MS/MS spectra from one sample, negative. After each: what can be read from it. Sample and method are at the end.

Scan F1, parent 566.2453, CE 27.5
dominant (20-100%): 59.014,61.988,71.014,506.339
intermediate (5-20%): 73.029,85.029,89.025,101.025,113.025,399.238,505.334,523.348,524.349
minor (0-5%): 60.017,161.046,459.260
Main product ions: 113.025 C5H5O3-, 101.025 C4H5O3-, 89.025 C3H5O3-, 85.029 C4H5O2-, 71.014 C3H3O2-, 59.014 C2H3O2-. Tentative composition C24H40NO14-. (p = 0.51).

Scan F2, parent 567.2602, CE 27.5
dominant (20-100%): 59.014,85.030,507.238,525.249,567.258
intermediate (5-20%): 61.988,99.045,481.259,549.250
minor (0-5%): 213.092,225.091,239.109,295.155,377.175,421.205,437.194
By mass alone: 99.045 C5H7O2-, 85.030 C4H5O2-, 59.014 C2H3O2-. No formula scored well. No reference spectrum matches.

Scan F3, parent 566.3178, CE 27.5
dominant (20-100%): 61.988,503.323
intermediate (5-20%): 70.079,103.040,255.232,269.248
Tentative formulas, best first: C26H48NO12- 0.83. Under C26H48NO12-: fragment formulas: 269.248 C17H33O2-, 103.040 C4H7O3-. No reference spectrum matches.

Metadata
Species named by the depositors: Melia azedarach
Mass spectrometer: Q Exactive
Study: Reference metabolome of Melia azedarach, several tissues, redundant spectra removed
